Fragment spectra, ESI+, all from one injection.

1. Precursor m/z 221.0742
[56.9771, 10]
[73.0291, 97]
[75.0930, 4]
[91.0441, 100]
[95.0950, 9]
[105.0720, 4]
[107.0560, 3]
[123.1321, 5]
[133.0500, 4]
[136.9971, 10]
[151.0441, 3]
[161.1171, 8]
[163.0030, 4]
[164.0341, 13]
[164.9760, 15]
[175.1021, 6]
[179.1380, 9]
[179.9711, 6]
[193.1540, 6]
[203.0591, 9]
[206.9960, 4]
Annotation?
Reads as metal adduct ion. This scan alone may not settle the call. Confidence 0.95. RT 10.0 min.

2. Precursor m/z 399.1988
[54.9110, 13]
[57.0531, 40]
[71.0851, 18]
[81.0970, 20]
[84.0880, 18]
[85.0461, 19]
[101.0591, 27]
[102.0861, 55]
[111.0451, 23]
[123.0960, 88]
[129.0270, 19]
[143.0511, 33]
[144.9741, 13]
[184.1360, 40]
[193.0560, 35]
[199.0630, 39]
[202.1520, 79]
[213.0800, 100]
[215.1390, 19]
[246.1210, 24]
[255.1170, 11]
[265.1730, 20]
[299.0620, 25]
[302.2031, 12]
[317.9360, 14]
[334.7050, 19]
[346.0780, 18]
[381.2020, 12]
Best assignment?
No annotation. RT 10.0 min.

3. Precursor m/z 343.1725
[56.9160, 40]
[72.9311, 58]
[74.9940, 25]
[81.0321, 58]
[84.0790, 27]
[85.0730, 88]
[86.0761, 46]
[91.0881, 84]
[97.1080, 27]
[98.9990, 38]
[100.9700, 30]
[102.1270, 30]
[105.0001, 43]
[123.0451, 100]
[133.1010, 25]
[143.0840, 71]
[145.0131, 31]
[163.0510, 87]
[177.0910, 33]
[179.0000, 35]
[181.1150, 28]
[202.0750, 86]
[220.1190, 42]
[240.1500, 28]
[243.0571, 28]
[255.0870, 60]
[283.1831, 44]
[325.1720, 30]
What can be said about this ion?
Unassigned. RT 10.0 min.

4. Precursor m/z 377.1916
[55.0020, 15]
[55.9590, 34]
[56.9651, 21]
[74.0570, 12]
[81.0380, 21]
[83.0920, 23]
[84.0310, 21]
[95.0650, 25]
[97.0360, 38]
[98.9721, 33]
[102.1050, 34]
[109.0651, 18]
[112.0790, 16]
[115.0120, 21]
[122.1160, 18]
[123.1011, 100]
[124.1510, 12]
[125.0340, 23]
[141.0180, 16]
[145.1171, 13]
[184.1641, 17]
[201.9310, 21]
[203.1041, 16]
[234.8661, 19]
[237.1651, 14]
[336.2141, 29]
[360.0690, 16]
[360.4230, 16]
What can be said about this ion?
Not annotated. RT 10.0 min.

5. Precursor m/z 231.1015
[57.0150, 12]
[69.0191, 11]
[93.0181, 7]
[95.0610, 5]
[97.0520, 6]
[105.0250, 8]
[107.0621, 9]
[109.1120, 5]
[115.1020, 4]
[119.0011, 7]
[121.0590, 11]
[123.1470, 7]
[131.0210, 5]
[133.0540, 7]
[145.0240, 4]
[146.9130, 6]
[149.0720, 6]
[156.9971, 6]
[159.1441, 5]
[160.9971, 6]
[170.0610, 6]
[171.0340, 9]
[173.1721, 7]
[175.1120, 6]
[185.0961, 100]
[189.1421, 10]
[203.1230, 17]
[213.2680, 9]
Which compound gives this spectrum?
C14H15O3+; most likely C14H14O3 as [M+H]+. No structure assigned. Confidence 0.85. RT 10.0 min.
Assigned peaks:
185.0961 = C13H13O+ loss of CH2O2
175.1120 = C12H15O+ loss of C2O2

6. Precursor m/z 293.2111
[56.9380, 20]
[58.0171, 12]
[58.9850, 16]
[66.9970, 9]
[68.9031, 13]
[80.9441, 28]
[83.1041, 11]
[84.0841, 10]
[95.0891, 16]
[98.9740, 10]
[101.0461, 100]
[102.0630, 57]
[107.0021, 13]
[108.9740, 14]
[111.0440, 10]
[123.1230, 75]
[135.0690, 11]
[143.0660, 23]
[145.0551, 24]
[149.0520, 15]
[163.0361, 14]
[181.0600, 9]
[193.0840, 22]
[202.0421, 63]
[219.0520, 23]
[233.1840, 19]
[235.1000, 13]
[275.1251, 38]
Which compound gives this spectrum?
Not annotated. RT 10.0 min.

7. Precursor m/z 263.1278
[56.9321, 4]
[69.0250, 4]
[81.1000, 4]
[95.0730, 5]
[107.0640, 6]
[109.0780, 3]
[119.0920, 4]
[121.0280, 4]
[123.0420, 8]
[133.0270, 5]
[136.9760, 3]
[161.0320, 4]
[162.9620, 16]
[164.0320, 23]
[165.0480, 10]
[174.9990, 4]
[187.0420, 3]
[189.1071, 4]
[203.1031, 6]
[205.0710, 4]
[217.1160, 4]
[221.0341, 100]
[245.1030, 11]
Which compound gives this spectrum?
Tentative composition C15H19O4+. Another ion of the same compound would help confirm this. Some main peaks are unassigned, so the spectrum may be mixed. RT 10.0 min.

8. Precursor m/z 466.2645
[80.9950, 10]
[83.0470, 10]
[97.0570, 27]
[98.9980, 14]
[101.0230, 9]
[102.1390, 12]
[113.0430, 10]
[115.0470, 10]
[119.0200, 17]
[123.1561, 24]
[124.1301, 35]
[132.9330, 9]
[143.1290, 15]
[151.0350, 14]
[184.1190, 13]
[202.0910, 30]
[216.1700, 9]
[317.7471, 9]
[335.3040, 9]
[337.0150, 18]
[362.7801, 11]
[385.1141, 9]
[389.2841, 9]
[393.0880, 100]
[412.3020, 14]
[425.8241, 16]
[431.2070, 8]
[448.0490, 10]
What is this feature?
Not annotated. RT 10.0 min.

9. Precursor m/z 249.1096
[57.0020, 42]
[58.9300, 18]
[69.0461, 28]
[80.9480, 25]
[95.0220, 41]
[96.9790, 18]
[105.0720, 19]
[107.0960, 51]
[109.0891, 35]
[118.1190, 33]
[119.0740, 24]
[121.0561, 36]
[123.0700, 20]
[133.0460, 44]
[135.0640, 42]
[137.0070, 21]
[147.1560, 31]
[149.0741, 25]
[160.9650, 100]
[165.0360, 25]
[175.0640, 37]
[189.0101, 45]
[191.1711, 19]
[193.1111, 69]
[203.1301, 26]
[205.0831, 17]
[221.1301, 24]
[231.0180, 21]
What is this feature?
Ion formula C12H18NaO4+; adduct and structure open. Another ion of the same compound would help confirm this. Some main peaks are unassigned, so the spectrum may be mixed. RT 10.0 min.

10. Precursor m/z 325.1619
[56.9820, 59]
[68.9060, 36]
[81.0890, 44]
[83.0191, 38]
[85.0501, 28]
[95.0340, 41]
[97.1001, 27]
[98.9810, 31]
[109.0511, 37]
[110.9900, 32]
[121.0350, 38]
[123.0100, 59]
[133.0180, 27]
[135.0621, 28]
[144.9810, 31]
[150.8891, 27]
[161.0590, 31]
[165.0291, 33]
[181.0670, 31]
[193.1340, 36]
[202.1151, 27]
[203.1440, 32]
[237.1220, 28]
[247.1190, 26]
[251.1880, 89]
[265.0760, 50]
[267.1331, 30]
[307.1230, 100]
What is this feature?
Unassigned. RT 10.0 min.

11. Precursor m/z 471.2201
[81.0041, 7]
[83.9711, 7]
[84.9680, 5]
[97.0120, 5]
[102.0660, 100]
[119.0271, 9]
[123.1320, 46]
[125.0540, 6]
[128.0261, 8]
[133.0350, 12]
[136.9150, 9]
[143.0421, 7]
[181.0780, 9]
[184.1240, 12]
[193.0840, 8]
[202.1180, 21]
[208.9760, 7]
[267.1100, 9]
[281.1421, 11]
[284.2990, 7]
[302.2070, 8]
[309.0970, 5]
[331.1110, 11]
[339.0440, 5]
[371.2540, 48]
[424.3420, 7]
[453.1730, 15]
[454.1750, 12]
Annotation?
Tentative composition C25H29F2N4O3+. Confidence 0.51. RT 10.0 min.
Assigned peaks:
331.1110 = C22H16FO2+
309.0970 = C16H13N4O3+
281.1421 = C10H19F2N4O3+
202.1180 = C8H16N3O3+
184.1240 = C9H15FN3+
181.0780 = C6H11F2N2O2+
143.0421 = C6H5F2N2+
102.0660 = C3H8N3O+

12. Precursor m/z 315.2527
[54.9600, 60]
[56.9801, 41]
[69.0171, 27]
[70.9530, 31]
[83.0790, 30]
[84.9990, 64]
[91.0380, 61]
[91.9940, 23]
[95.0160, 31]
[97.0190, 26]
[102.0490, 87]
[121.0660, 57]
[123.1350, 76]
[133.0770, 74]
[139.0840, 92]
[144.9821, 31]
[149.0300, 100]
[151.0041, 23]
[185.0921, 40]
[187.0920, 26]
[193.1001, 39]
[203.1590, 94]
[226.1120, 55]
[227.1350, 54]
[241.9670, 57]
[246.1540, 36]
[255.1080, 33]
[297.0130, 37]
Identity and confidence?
Unknown. RT 10.0 min.

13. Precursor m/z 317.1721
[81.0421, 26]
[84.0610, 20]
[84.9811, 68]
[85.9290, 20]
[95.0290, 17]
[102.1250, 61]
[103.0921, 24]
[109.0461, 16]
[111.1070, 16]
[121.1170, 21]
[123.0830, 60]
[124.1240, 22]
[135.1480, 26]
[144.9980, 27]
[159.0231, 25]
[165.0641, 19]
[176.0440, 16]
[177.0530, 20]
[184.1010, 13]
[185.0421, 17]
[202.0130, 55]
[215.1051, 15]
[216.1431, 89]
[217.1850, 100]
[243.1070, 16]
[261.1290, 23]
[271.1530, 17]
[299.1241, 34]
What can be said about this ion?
Tentative composition C17H26NaO4+. Some main peaks are unassigned, so the spectrum may be mixed. RT 10.0 min.

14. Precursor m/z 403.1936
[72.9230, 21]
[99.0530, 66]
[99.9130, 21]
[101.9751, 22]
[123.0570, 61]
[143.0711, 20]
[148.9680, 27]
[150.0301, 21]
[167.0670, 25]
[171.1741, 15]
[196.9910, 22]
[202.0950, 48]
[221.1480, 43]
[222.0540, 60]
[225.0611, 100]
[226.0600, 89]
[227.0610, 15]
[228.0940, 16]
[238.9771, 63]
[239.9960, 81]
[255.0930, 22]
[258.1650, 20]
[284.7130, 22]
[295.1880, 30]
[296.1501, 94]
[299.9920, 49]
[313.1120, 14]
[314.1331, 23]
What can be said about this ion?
No annotation. RT 10.0 min.

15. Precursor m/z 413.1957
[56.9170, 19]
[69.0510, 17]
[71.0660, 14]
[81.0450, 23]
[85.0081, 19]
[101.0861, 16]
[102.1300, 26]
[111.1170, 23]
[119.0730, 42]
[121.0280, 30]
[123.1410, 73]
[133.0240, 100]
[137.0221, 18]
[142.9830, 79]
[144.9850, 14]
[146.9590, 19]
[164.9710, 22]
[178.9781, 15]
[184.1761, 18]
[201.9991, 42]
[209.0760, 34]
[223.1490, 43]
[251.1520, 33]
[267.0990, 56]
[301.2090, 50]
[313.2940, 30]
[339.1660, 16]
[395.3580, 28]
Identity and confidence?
Unknown. RT 10.0 min.

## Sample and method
Source: Homo sapiens
Acquired on: Orbitrap Eclipse
Method: MS/MS in quadrupole linear ion trap
Material: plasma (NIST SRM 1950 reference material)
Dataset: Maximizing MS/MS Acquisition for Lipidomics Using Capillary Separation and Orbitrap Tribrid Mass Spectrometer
Tags: lipidomics, nanoLC, tribrid instrument
MassIVE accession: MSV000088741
